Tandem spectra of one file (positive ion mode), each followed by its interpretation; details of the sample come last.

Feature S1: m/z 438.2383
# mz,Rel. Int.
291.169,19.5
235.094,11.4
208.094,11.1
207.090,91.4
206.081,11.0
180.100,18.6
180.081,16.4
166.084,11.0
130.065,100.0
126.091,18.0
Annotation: Composition C25H32N3O4+; not identified further. A better scan would help confirm this. Confidence 0.94. RT 360 s.
Assigned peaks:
126.091 C7H12NO+
130.065 C9H8N+
180.081 C13H10N+
206.081 C11H12NO3+
207.090 C14H11N2+
291.169 C16H23N2O3+ (loss of C9H9NO)

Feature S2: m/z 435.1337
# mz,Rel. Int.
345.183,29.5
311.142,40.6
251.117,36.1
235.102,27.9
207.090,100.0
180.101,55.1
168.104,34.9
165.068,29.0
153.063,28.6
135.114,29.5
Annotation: Best ion formula, uncertain: C22H20ClN6O2+. Another ion of the same compound would help confirm this. RT 366 s.

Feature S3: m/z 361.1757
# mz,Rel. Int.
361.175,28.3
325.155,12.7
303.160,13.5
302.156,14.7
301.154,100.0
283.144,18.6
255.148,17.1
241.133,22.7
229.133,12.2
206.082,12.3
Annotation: Best ion formula, uncertain: C19H25N2O5+. Confidence 0.57. RT 374 s.
Assigned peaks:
206.082 C11H12NO3+ (loss of C8H13NO2)
229.133 C14H17N2O+ (loss of C5H8O4)
241.133 C15H17N2O+ (loss of C4H8O4)
255.148 C16H19N2O+ (loss of C3H6O4)
283.144 C17H19N2O2+ (loss of C2H6O3)
301.154 C17H21N2O3+ (loss of C2H4O2)
325.155 C19H21N2O3+ (loss of 2 H2O)
361.175 precursor

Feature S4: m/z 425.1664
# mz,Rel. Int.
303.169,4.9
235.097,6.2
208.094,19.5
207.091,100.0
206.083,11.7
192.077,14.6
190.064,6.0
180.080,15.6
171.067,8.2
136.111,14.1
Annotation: Ranked ion formulas (unconfirmed): C18H25N4O8+ (94% of fragment height). RT 392 s.

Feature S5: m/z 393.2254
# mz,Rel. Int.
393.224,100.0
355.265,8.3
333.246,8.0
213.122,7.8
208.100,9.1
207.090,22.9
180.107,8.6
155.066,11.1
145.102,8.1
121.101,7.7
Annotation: Fragments with one fitting formula: 145.102 C11H13+, 121.101 C9H13+. RT 423 s.

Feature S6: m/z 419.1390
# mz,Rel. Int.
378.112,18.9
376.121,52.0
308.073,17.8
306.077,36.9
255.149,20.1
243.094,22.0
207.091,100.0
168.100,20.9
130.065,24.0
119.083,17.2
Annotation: [M+H-H2O]+ of C22H21ClN6O2; best candidate, uncertain: Losartan carboxylic acid, CCCCc1nc(Cl)c(C(=O)O)n1Cc1ccc(-c2ccccc2-c2nn[nH]n2)cc1. Confidence 0.56. RT 433 s.
Candidates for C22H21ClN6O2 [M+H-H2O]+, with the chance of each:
Losartan carboxylic acid, CCCCc1nc(Cl)c(C(=O)O)n1Cc1ccc(-c2ccccc2-c2nn[nH]n2)cc1 (56%)
none of these (44%)
Assigned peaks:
130.065 C9H8N+
207.091 C14H11N2+
243.094 C16H16Cl+ (loss of C6H4N6O)
306.077 C18H13ClN3+ (loss of C4H7N3O)
378.112 C20H17ClN5O+ (loss of C2H3N)

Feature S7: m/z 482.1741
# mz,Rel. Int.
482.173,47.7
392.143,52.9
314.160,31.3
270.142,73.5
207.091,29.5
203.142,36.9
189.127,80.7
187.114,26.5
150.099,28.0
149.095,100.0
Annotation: No confident match or formula. RT 439 s.

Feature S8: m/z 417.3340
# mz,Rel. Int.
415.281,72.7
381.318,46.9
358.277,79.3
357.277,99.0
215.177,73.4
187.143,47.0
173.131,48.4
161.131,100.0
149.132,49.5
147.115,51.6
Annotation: Best ion formula, uncertain: C27H45O3+. Some main peaks are unassigned, so the spectrum may be mixed. RT 464 s.

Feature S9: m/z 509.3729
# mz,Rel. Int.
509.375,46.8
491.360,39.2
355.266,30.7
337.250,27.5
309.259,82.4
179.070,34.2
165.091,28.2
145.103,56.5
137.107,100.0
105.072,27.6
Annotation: Mass differences fit H2O to 491.360. Fragments with one fitting formula: 137.107 C8H13N2+. RT 467 s.

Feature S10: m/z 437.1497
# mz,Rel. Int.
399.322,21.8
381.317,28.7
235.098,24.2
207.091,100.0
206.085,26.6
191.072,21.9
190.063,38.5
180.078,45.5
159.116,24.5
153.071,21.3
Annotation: [M+H]+ of C22H21ClN6O2; best candidate, uncertain: Losartan carboxylic acid, CCCCc1nc(Cl)c(C(=O)O)n1Cc1ccc(-c2ccccc2-c2nn[nH]n2)cc1. RT 472 s.

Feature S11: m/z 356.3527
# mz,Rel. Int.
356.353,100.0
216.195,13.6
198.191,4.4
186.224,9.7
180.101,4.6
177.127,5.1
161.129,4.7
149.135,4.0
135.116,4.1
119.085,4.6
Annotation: Best ion formula, uncertain: C22H46NO2+. RT 478 s.

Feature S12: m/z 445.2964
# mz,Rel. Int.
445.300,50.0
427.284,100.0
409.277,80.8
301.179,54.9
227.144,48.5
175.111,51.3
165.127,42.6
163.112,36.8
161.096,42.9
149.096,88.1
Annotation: Mass differences fit H2O to 427.284, 2 H2O to 409.277. RT 480 s.

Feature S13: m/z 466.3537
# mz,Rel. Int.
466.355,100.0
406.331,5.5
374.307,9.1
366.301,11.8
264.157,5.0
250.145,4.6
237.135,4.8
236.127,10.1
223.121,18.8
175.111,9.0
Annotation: Mass differences fit C2H4O2 to 406.331. RT 480 s.

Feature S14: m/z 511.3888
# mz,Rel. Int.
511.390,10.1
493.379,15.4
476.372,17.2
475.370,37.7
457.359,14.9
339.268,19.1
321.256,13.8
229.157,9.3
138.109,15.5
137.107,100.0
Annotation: [M+H]+ of C32H50N2O3; a weak lead is CC(CCC(=O)NCCNc1ccccc1)C1CCC2C3CCC4CC(O)CCC4(C)C3CC(O)C12C or something close to it. Likely class: Steroids and steroid derivatives. Confidence 0.51. RT 495 s.
Assigned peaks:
137.107 C8H13N2+
229.157 C16H21O+
339.268 C24H35O+ (loss of C8H16N2O2)
457.359 C32H45N2+ (loss of 3 H2O)
475.370 C32H47N2O+ (loss of 2 H2O)
493.379 C32H49N2O2+ (loss of H2O)
511.390 precursor

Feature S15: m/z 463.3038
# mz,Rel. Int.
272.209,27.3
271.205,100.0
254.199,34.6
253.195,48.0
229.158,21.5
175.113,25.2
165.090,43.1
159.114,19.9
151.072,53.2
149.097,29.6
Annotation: Best ion formula, uncertain: C27H43O6+. A better scan would help confirm this. RT 496 s.

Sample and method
Organisms in the study include: Homo sapiens, Rattus norvegicus
Acquired on: maXis
Preparation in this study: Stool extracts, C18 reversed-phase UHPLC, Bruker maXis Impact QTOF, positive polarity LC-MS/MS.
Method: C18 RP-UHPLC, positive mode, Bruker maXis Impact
Material: stool
Title: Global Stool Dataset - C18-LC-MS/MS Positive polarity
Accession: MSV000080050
